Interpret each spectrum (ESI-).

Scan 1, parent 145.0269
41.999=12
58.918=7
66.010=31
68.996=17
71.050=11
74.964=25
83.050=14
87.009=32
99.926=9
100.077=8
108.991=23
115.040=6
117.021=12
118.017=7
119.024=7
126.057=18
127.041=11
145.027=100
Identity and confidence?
Low-mass fragments fit 87.009 C3H3O3-. No confident formula. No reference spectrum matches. The spectrum may be mixed. Retention time: 9.9 min. Energy setting: 30.

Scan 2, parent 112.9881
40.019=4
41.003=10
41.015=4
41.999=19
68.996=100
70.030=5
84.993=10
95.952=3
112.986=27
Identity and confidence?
Best ion formula, uncertain: C4HO4-. This scan alone may not settle the call. The spectrum may be mixed. Retention time: 9.9 min. Energy setting: 30.

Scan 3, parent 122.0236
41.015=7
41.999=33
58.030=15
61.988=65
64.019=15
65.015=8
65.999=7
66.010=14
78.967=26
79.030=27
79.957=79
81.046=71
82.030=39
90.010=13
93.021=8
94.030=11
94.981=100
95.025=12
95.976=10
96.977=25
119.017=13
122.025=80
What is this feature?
Best ion formula, uncertain: C6H4NO2-. The spectrum may be mixed. Retention time: 9.9 min. Energy setting: 30.

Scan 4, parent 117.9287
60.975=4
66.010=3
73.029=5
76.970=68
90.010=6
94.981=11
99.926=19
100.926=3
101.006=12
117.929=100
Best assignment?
Likely inorganic or metal-containing ion. (p = 0.80). Retention time: 9.9 min. Energy setting: 30.

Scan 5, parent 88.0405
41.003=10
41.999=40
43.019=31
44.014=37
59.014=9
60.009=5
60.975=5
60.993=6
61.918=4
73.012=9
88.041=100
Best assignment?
Precursor loses CH3NO to 43.019, C2H6O to 41.999. Low-mass fragments fit 59.014 C2H3O2-, 43.019 C2H3O-, 41.003 C2HO-. No confident formula. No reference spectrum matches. The spectrum may be mixed. Retention time: 9.9 min. Energy setting: 30.

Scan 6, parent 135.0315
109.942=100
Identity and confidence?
Best ion formula, uncertain: C5H3N4O-. Some main peaks are unassigned, so the spectrum may be mixed. The spectrum may be mixed. Retention time: 9.9 min. Energy setting: 30.

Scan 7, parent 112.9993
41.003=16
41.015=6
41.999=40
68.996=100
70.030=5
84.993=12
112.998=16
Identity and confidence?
C3HN2O3-; most likely C3H2N2O3 as [M-H]-. No structure assigned. The spectrum may be mixed. Retention time: 9.9 min. Energy setting: 30.

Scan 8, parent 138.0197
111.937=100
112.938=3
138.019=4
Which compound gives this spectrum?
Likely inorganic or metal-containing ion. This scan alone may not settle the call. (p = 0.78) The spectrum may be mixed. Retention time: 9.9 min. Energy setting: 30.

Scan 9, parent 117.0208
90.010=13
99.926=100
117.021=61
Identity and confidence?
Likely inorganic or metal-containing ion. (p = 0.80) The spectrum may be mixed. Retention time: 9.9 min. Energy setting: 30.

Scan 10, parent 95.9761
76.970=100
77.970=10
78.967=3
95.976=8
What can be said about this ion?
Likely inorganic or metal-containing ion. (p = 0.80) The spectrum may be mixed. Retention time: 9.9 min. Energy setting: 30.

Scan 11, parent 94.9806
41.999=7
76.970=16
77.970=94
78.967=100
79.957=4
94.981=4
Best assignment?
Likely inorganic or metal-containing ion. (p = 0.80). Retention time: 9.9 min. Energy setting: 30.

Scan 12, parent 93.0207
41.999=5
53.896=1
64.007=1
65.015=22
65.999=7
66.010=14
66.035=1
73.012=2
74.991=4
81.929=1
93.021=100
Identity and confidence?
C3HN4-; most likely C3H2N4 as [M-H]-. No structure assigned. Retention time: 9.9 min. Energy setting: 30.

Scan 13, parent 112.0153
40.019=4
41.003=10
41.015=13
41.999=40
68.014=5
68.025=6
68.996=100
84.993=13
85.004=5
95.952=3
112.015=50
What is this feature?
C3H2N3O2-; most likely C3H3N3O2 as [M-H]-. No structure assigned. The spectrum may be mixed. Retention time: 9.9 min. Energy setting: 30.

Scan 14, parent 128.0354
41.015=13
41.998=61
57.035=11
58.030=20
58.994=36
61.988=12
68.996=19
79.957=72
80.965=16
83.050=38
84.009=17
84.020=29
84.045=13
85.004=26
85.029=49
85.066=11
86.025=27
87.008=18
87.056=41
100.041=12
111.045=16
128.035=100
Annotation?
Composition C5H6NO3-; not identified further. The spectrum may be mixed. Retention time: 10.0 min. Energy setting: 30.

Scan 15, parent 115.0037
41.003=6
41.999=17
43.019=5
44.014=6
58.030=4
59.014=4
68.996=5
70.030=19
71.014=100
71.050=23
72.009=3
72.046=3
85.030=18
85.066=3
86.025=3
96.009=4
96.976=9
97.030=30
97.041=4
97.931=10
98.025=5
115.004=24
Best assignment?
Composition C4H3O4-; not identified further. The spectrum may be mixed. Retention time: 10.0 min. Energy setting: 30.

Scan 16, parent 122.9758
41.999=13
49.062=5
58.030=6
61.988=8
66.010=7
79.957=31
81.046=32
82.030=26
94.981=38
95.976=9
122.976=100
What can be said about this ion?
Composition C2H3O4S-; not identified further. The spectrum may be mixed. Retention time: 10.0 min. Energy setting: 30.

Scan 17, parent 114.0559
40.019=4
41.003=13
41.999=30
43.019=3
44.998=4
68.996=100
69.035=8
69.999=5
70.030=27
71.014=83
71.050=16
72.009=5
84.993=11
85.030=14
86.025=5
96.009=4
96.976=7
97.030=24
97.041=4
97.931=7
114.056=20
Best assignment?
Composition C5H8NO2-; not identified further. (p = 1.00) The spectrum may be mixed. Retention time: 10.0 min. Energy setting: 30.
Peak assignments: 40.019: C2H2N- (C3H6O2 lost); 41.003: C2HO- (C3H7NO lost); 41.999: CNO- (C4H8O lost); 69.035: C4H5O- (CH3NO lost); 70.030: C3H4NO- (C2H4O lost); 71.014: C3H3O2- (C2H5N lost); 71.050: C4H7O- (HNCO lost); 72.009: C2H2NO2- (C3H6 lost); 85.030: C4H5O2- (CH3N lost); 86.025: C3H4NO2- (C2H4 lost); 97.030: C5H5O2- (NH3 lost); 114.056: C5H8NO2- (precursor)

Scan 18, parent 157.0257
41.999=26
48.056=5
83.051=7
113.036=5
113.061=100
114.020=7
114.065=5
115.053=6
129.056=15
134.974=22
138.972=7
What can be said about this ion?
Composition C5H5N2O4-; not identified further. Some main peaks are unassigned, so the spectrum may be mixed. The spectrum may be mixed. Retention time: 10.0 min. Energy setting: 30.

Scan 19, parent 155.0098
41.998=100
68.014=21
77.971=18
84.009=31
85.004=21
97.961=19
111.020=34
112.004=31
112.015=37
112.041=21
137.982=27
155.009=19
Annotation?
Precursor loses HNCO to 112.004, CO2 to 111.020. Low-mass fragments fit 112.004 C4H2NO3-, 111.020 C4H3N2O2-, 84.009 C3H2NO2-, 68.014 C3H2NO-. No confident formula. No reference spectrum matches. The spectrum may be mixed. Retention time: 10.0 min. Energy setting: 30.

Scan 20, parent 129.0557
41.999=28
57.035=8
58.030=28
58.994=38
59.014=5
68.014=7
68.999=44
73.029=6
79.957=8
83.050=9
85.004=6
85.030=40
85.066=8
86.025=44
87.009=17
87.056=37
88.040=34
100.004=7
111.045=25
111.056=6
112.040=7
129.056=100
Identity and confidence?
Composition C6H9O3-; not identified further. Retention time: 10.0 min. Energy setting: 30.

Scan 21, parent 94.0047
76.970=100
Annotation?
Composition C3N3O-; not identified further. This ion alone may not settle the call. Some main peaks are unassigned, so the spectrum may be mixed. Retention time: 10.0 min. Energy setting: 30.

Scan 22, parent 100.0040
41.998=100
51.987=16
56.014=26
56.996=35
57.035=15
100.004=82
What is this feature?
Precursor loses CO2 to 56.014. Low-mass fragments fit 56.014 C2H2NO-. No confident formula. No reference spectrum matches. Retention time: 10.0 min. Energy setting: 30.

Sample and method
Instrument: Thermo Orbitrap Exploris 120
Run type: pooled QC
This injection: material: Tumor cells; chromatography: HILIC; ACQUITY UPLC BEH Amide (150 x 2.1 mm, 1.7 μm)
Dataset: Comparative Untargeted Metabolomics of TIGAR-Knockout and Control HT29 CL.16E Cells
Accession: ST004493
